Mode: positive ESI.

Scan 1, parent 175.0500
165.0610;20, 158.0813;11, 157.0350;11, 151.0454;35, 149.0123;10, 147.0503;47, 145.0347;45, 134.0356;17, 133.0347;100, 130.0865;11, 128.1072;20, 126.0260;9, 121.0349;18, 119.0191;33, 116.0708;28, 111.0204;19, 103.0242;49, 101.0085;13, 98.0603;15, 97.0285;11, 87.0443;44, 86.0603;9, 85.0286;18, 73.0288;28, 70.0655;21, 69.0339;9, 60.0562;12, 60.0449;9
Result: Low-mass fragments fit 73.0288 C3H5O2+, 69.0339 C4H5O+, 60.0449 C2H6NO+. No formula scored well. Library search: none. RT 0.3 min.

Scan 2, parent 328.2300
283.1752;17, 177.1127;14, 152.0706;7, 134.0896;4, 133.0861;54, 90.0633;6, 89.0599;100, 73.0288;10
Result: Low-mass fragments fit 89.0599 C4H9O2+, 73.0288 C3H5O2+. No formula scored well. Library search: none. RT 0.5 min.

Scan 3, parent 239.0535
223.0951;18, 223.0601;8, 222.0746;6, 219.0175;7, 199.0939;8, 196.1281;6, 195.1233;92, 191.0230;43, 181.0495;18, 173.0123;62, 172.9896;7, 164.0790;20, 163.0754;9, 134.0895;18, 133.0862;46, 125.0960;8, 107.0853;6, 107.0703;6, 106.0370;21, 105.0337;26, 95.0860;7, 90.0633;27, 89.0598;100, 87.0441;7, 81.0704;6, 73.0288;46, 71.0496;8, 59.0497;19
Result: Low-mass fragments fit 89.0598 C4H9O2+, 87.0441 C4H7O2+, 81.0704 C6H9+, 73.0288 C3H5O2+, 71.0496 C4H7O+, 59.0497 C3H7O+. No formula scored well. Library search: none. RT 0.5 min.

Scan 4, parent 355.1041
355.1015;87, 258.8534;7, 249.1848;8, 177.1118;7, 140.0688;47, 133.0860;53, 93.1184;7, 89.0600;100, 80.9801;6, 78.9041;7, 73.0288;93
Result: Low-mass fragments fit 89.0600 C4H9O2+, 73.0288 C3H5O2+. Candidate ion formulas, none certain: C17H15N4O5+, score 0.31. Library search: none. RT 0.6 min.

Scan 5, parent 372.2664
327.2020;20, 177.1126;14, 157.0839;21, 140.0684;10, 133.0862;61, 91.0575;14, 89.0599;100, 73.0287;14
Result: Low-mass fragments fit 89.0599 C4H9O2+, 73.0287 C3H5O2+. No formula scored well. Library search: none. RT 0.7 min.

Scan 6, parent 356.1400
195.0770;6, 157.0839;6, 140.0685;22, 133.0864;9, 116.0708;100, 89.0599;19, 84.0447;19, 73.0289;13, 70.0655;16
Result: Low-mass fragments fit 116.0708 C5H10NO2+, 89.0599 C4H9O2+, 84.0447 C4H6NO+, 73.0289 C3H5O2+, 70.0655 C4H8N+. No formula scored well. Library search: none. RT 0.7 min.

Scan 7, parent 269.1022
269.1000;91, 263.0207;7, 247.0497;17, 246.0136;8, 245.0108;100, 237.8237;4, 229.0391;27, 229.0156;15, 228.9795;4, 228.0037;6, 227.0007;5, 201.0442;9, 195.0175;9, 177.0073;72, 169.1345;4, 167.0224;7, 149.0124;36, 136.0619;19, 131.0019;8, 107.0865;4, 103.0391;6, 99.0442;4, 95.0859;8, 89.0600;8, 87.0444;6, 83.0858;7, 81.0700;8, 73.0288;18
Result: Probably not a sample metabolite as such: calcium adduct ion, CaC11H21N2OS+. Estimated probability 0.56. RT 1.3 min.

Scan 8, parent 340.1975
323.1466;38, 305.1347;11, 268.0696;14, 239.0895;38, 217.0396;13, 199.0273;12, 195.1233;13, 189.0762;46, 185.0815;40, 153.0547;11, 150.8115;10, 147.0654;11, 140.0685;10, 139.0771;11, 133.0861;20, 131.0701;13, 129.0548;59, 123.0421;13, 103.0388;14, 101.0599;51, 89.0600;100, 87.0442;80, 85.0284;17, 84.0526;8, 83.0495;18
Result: Best ion formula, uncertain: C14H30NO8+. This scan alone may not settle the call. Estimated probability 0.77. RT 1.6 min.
Fragment ions: 83.0495: C5H7O+ | 85.0284: C4H5O2+ | 87.0442: C4H7O2+ | 89.0600: C4H9O2+ | 101.0599: C5H9O2+ | 103.0388: C4H7O3+ | 129.0548: C6H9O3+ | 131.0701: C6H11O3+ | 133.0861: C6H13O3+ | 147.0654: C6H11O4+ | 153.0547: C8H9O3+ | 185.0815: C9H13O4+ | 195.1233: C8H19O5+

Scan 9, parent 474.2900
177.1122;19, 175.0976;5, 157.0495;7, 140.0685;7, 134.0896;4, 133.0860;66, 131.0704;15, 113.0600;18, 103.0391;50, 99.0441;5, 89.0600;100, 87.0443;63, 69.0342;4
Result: Likely formula C20H40O11 ([M+NH4]+, ion C20H44NO11+). Estimated probability 0.87. RT 1.9 min.
Fragment ions: 69.0342: C4H5O+ | 87.0443: C4H7O2+ | 89.0600: C4H9O2+ | 99.0441: C5H7O2+ | 103.0391: C4H7O3+ | 113.0600: C6H9O2+ | 131.0704: C6H11O3+ | 133.0860: C6H13O3+ | 157.0495: C7H9O4+ | 175.0976: C8H15O4+ | 177.1122: C8H17O4+
Chance of each structure for C20H40O11 [M+NH4]+: O=C(O)CCCOCCOCCOCCOCCOCCOCCOCCOCCO (in silico), p=7% | COC(=O)CCOCCOCCOCCOCCOCCOCCOCCOCCO, p=6% | something else, p=87%

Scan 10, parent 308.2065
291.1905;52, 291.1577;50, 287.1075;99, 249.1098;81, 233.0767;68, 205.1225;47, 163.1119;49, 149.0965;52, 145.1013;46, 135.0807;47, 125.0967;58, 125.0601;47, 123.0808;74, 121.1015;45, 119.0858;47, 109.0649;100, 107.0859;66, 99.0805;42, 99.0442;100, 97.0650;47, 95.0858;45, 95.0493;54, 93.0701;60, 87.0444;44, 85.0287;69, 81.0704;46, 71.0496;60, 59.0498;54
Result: Likely formula C14H26O6 ([M+NH4]+, ion C14H30NO6+). This scan alone may not settle the call. Estimated probability 0.74. RT 2.2 min.
Fragment ions: 59.0498: C3H7O+ | 71.0496: C4H7O+ | 81.0704: C6H9+ | 85.0287: C4H5O2+ | 87.0444: C4H7O2+ | 93.0701: C7H9+ | 95.0493: C6H7O+ | 95.0858: C7H11+ | 97.0650: C6H9O+ | 99.0442: C5H7O2+ | 99.0805: C6H11O+ | 107.0859: C8H11+ | 109.0649: C7H9O+ | 119.0858: C9H11+ | 121.1015: C9H13+ | 123.0808: C8H11O+ | 125.0601: C7H9O2+ | 125.0967: C8H13O+ | 135.0807: C9H11O+ | 145.1013: C11H13+ | 149.0965: C10H13O+ | 163.1119: C11H15O+ | 205.1225: C13H17O2+

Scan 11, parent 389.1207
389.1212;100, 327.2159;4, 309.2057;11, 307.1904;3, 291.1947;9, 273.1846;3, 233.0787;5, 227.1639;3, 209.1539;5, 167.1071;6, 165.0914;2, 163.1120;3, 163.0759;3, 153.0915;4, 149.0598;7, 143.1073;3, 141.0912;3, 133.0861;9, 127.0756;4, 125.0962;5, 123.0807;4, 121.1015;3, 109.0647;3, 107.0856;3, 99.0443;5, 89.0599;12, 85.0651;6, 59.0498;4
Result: Low-mass fragments fit 143.1073 C8H15O2+, 121.1015 C9H13+, 107.0856 C8H11+, 89.0599 C4H9O2+, 59.0498 C3H7O+. No formula scored well. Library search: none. RT 2.4 min.

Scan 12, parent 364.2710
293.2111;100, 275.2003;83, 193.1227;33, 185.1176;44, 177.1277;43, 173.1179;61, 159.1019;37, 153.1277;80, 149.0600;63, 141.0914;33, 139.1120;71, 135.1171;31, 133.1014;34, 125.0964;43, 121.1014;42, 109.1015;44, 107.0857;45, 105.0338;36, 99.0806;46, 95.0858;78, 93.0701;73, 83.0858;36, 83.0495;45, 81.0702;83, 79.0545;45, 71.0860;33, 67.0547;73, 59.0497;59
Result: Tentatively the lipid FA 18:1;O4 (C18H34O6, [M+NH4]+). Estimated probability 0.55. RT 2.6 min.
Fragment ions: 59.0497: C3H7O+ | 67.0547: C5H7+ | 71.0860: C5H11+ | 79.0545: C6H7+ | 81.0702: C6H9+ | 83.0495: C5H7O+ | 83.0858: C6H11+ | 93.0701: C7H9+ | 95.0858: C7H11+ | 99.0806: C6H11O+ | 105.0338: C7H5O+ | 107.0857: C8H11+ | 109.1015: C8H13+ | 121.1014: C9H13+ | 125.0964: C8H13O+ | 133.1014: C10H13+ | 135.1171: C10H15+ | 139.1120: C9H15O+ | 141.0914: C8H13O2+ | 149.0600: C9H9O2+ | 153.1277: C10H17O+ | 159.1019: C8H15O3+ | 173.1179: C9H17O3+ | 177.1277: C12H17O+ | 185.1176: C10H17O3+ | 193.1227: C12H17O2+ | 275.2003: C18H27O2+ loss of H11NO4 | 293.2111: C18H29O3+ loss of H9NO3

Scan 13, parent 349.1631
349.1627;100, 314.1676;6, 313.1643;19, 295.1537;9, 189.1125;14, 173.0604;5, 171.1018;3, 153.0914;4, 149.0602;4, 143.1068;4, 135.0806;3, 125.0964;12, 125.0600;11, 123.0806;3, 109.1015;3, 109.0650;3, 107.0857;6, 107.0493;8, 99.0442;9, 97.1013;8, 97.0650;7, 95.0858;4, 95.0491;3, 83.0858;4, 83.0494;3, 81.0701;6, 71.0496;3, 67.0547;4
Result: Likely formula C17H26O6 ([M+Na]+, ion C17H26NaO6+). Estimated probability 0.76. RT 2.6 min.
Fragment ions: 67.0547: C5H7+ | 71.0496: C4H7O+ | 81.0701: C6H9+ | 83.0494: C5H7O+ | 83.0858: C6H11+ | 95.0491: C6H7O+ | 95.0858: C7H11+ | 97.0650: C6H9O+ | 97.1013: C7H13+ | 99.0442: C5H7O2+ | 107.0493: C7H7O+ | 107.0857: C8H11+ | 109.0650: C7H9O+ | 109.1015: C8H13+ | 123.0806: C8H11O+ | 125.0600: C7H9O2+ | 125.0964: C8H13O+ | 135.0806: C9H11O+ | 143.1068: C8H15O2+ | 149.0602: C9H9O2+ | 153.0914: C9H13O2+ | 171.1018: C9H15O3+ | 173.0604: C11H9O2+ | 189.1125: C9H17O4+ | 349.1627: precursor

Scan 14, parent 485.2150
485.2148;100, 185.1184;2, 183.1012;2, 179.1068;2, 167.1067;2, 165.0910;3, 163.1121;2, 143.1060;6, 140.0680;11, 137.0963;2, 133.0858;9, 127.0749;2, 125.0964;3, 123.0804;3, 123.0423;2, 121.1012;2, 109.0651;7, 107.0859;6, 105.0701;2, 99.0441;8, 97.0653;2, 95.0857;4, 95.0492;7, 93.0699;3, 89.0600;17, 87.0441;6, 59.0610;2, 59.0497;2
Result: Best ion formula, uncertain: C25H34NaO8+. Estimated probability 0.74. RT 2.7 min.
Fragment ions: 59.0497: C3H7O+ | 87.0441: C4H7O2+ | 89.0600: C4H9O2+ | 93.0699: C7H9+ | 95.0492: C6H7O+ | 95.0857: C7H11+ | 97.0653: C6H9O+ | 99.0441: C5H7O2+ | 105.0701: C8H9+ | 107.0859: C8H11+ | 109.0651: C7H9O+ | 121.1012: C9H13+ | 123.0423: C5H8NaO2+ | 123.0804: C8H11O+ | 125.0964: C8H13O+ | 127.0749: C7H11O2+ | 133.0858: C6H13O3+ | 137.0963: C9H13O+ | 143.1060: C8H15O2+ | 163.1121: C11H15O+ | 165.0910: C10H13O2+ | 167.1067: C10H15O2+ | 179.1068: C11H15O2+ | 183.1012: C10H15O3+ | 185.1184: C10H17O3+ | 485.2148: precursor

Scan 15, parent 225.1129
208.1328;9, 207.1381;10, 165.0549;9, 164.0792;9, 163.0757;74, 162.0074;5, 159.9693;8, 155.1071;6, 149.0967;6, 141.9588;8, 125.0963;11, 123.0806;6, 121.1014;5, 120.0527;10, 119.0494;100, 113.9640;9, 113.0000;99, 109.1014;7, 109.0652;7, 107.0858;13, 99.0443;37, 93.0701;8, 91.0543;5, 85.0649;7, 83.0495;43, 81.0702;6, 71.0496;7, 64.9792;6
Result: [M+H]+ of C12H16O4; a weak lead is 2-(2-hydroxyethoxy)ethyl 4-methylbenzoate, Cc1ccc(C(=O)OCCOCCO)cc1 or something close to it. Class: Benzene and substituted derivatives. Estimated probability 0.50. RT 2.8 min.
Fragment ions: 71.0496: C4H7O+ | 81.0702: C6H9+ | 83.0495: C5H7O+ | 85.0649: C5H9O+ | 91.0543: C7H7+ | 93.0701: C7H9+ | 99.0443: C5H7O2+ | 107.0858: C8H11+ | 109.0652: C7H9O+ | 109.1014: C8H13+ | 119.0494: C8H7O+ | 121.1014: C9H13+ | 123.0806: C8H11O+ | 125.0963: C8H13O+ | 149.0967: C10H13O+ loss of C2H4O3 | 155.1071: C9H15O2+ loss of C3H2O2 | 163.0757: C10H11O2+ loss of C2H6O2 | 165.0549: C9H9O3+ loss of C3H8O
Chance of each structure for C12H16O4 [M+H]+: 2-(2-hydroxyethoxy)ethyl 4-methylbenzoate, Cc1ccc(C(=O)OCCOCCO)cc1, p=27% | something else, p=73%

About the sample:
Sample origin: Homo sapiens
Acquired on: Q Exactive
Material: feces
Method: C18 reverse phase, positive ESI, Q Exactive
Extract: ethanol-water (9:1)
Time: day 3
